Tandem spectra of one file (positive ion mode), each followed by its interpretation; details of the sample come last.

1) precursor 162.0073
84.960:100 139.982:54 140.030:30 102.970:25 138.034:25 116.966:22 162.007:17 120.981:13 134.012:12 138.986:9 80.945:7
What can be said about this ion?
Reads as inorganic or metal-containing ion. Estimated probability 0.80. tR 3.6 min.

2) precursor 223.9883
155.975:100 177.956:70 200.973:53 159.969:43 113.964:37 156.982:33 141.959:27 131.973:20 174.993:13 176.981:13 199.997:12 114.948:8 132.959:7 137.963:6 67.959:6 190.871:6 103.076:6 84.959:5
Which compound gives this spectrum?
Reads as inorganic or metal-containing ion. Estimated probability 0.80. tR 3.7 min.

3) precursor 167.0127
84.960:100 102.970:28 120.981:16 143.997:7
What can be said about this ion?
Reads as inorganic or metal-containing ion. Estimated probability 0.80. tR 3.7 min.

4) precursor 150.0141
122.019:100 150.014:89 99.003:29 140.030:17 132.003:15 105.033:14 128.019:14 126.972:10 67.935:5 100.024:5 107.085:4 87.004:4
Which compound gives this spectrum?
Neutral losses: H2O to 132.003, CO to 122.019. tR 3.7 min.

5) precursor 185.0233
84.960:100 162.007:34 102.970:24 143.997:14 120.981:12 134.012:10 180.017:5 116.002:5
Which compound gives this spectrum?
Probably not a sample metabolite as such: calcium adduct ion, CaC5H9N2O3+. Estimated probability 0.93. tR 3.8 min.

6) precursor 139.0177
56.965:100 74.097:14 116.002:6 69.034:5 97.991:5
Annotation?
Reads as inorganic or metal-containing ion. Estimated probability 0.80. tR 3.8 min.

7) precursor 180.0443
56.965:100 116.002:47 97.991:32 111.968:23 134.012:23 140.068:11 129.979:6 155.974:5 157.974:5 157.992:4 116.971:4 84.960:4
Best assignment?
Probably not a sample metabolite as such: calcium adduct ion, CaC6H10N3O+. Estimated probability 0.52. tR 3.8 min.

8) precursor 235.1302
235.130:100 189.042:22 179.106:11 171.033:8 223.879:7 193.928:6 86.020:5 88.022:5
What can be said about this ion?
Ion formula C12H20NaO3+; adduct and structure open. Another ion of the same compound would help confirm this. tR 3.8 min.

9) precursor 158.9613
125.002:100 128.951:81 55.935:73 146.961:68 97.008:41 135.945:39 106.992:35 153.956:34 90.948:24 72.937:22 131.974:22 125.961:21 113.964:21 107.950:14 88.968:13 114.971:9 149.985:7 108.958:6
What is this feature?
Reads as inorganic or metal-containing ion. Estimated probability 0.80. tR 3.8 min.

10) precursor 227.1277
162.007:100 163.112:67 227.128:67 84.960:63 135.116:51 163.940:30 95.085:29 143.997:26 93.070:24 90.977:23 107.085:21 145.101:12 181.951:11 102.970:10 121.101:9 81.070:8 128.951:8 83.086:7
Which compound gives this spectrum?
Ion C12H19O4+, likely [M+H]+ of C12H18O4; structure open. tR 3.9 min.

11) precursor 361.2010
361.201:100[C21H29O5+ (precursor)] 163.111:47[C11H15O+ (C10H14O4 lost)] 121.065:11[C8H9O+] 163.074:10[C10H11O2+ (C11H18O3 lost)] 275.002:8 357.406:7 110.072:7 118.112:6 116.159:6 63.975:6 53.932:5
Annotation?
Tentative composition C21H29O5+. Estimated probability 0.84. tR 3.9 min.

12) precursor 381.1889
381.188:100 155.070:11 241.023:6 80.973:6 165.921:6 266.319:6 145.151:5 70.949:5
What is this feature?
Tentative composition C18H30NaO7+. Another ion of the same compound would help confirm this. tR 3.9 min.

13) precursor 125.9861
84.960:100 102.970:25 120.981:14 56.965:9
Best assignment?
Probably not a sample metabolite as such: calcium adduct ion, CaC3H4NO2+. Estimated probability 0.65. tR 3.9 min.

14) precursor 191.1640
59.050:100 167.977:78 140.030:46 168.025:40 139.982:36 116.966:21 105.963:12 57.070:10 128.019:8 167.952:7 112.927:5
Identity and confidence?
Ion C10H23O3+, likely [M+H]+ of C10H22O3; structure open. Much of the strong signal is not assigned to this ion. tR 4.0 min.

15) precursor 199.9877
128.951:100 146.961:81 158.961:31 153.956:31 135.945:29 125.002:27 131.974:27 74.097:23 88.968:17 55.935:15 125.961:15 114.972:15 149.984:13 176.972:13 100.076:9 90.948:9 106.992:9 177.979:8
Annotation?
Reads as inorganic or metal-containing ion. Estimated probability 0.80. tR 4.0 min.

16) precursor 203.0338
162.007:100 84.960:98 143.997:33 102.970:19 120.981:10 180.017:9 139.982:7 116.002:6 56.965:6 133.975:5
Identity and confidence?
Probably not a sample metabolite as such: calcium adduct ion, CaC5H11N2O4+. Estimated probability 0.66. tR 4.0 min.

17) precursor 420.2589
121.065:100[C8H9O+] 89.060:69[C4H9O2+] 165.091:49[C10H13O2+] 133.086:44[C6H13O3+] 209.117:21[C12H17O3+] 403.234:14[C20H35O8+ (NH3 lost)] 93.070:7[C7H9+] 177.113:6[C8H17O4+] 87.044:5[C4H7O2+] 147.081:4[C10H11O+]
Annotation?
Likely OCCOCCOCCOCCOCCOCCOCCOc1ccccc1 (C20H34O8, [M+NH4]+). Estimated probability 0.78. tR 4.0 min.
Candidates for C20H34O8 [M+NH4]+, with the chance of each: OCCOCCOCCOCCOCCOCCOCCOc1ccccc1: 78%; other: 22%

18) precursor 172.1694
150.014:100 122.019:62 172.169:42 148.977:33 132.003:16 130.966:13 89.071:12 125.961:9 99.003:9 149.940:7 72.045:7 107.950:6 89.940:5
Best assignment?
Ion formula C10H22NO+; adduct and structure open. Much of the strong signal is not assigned to this ion. tR 4.1 min.

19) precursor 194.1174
194.117:100[C11H16NO2+ (precursor)] 135.044:56[C8H7O2+ (C3H9N lost)] 58.066:16[C3H8N+ (C8H8O2 lost)] 138.066:4
What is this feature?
Tentatively (4-carboxyphenyl)methyl-trimethylazanium, C[N+](C)(C)Cc1ccc(C(=O)O)cc1 (C11H16NO2, [M]+). Estimated probability 0.57. tR 4.1 min.
Candidates for C11H16NO2 [M]+, with the chance of each: (4-carboxyphenyl)methyl-trimethylazanium, C[N+](C)(C)Cc1ccc(C(=O)O)cc1: 57%; (3-carboxyphenyl)methyl-trimethylazanium, C[N+](C)(C)Cc1cccc(C(=O)O)c1: 6%; other: 37%

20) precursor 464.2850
121.065:100[C8H9O+] 89.060:76[C4H9O2+] 133.086:46[C6H13O3+] 165.091:45[C10H13O2+] 93.070:16[C7H9+] 209.116:14[C12H17O3+] 177.112:11[C8H17O4+] 147.080:8[C10H11O+] 447.258:8[C22H39O9+ (NH3 lost)] 87.044:6[C4H7O2+]
Best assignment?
Tentatively OCCOCCOCCOCCOCCOCCOCCOCCOc1ccccc1 (C22H38O9, [M+NH4]+). Class: Phenol ethers. Estimated probability 0.68. tR 4.1 min.
Candidates for C22H38O9 [M+NH4]+, with the chance of each: OCCOCCOCCOCCOCCOCCOCCOCCOc1ccccc1: 68%; other: 32%

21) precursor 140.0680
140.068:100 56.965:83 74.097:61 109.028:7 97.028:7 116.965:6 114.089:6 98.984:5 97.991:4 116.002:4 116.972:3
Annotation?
Ion formula C5H11NNaO2+; adduct and structure open. Another ion of the same compound would help confirm this. Much of the strong signal is not assigned to this ion. tR 4.1 min.

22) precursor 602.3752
215.128:100[C11H19O4+] 89.060:76[C4H9O2+] 133.086:40[C6H13O3+] 87.044:15[C4H7O2+] 103.039:14[C4H7O3+] 73.029:10[C3H5O2+] 476.757:9 259.153:8[C13H23O5+] 403.243:8 303.180:8[C15H27O6+] 590.364:7 463.470:7 116.068:6 65.938:6 77.067:5 59.075:5 65.995:5
What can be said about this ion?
Tentative composition C27H56NO13+. Estimated probability 0.66. tR 4.1 min.
Candidates for C27H52O13 [M+NH4]+, with the chance of each: O=C(O)CCCCCCCC(=O)OCCOCCOCCOCCOCCOCCOCCOCCOCCO (in silico): 6%; C#CCOCCOCCOCCOCCOCCOCCOCCOCCOCCOCCOCCOCCO: 5%; other: 89%

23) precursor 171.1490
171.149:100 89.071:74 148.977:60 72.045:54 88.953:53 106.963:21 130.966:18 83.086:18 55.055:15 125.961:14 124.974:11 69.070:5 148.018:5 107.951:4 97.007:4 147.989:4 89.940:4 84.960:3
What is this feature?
Ion formula C9H19N2O+; adduct and structure open. tR 4.1 min.

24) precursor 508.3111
121.065:100[C8H9O+] 89.060:85[C4H9O2+] 133.086:55[C6H13O3+] 165.091:45[C10H13O2+] 93.070:16[C7H9+] 209.117:14[C12H17O3+] 177.112:13[C8H17O4+] 87.044:8[C4H7O2+] 147.080:8[C10H11O+]
Annotation?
Likely OCCOCCOCCOCCOCCOCCOCCOCCOCCOc1ccccc1 (C24H42O10, [M+NH4]+). Estimated probability 0.76. tR 4.1 min.
Candidates for C24H42O10 [M+NH4]+, with the chance of each: OCCOCCOCCOCCOCCOCCOCCOCCOCCOc1ccccc1: 76%; other: 24%

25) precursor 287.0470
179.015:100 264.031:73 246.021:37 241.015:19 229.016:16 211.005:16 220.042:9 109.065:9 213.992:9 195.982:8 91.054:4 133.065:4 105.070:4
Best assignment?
Probably not a sample metabolite as such: iron adduct ion, FeC13H15N2O2+. Estimated probability 0.63. tR 4.1 min.

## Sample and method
Organism: Homo sapiens
Instrument: Q Exactive
Study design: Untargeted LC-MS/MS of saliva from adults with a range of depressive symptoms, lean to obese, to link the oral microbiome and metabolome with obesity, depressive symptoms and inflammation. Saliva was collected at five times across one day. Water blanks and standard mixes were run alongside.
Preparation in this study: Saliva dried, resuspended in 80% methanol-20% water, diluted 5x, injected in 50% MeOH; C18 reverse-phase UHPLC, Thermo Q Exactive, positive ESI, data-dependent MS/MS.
This injection: material: saliva; time: 10:00 h; extract: 80% methanol
Study: SEED - Saliva Dataset
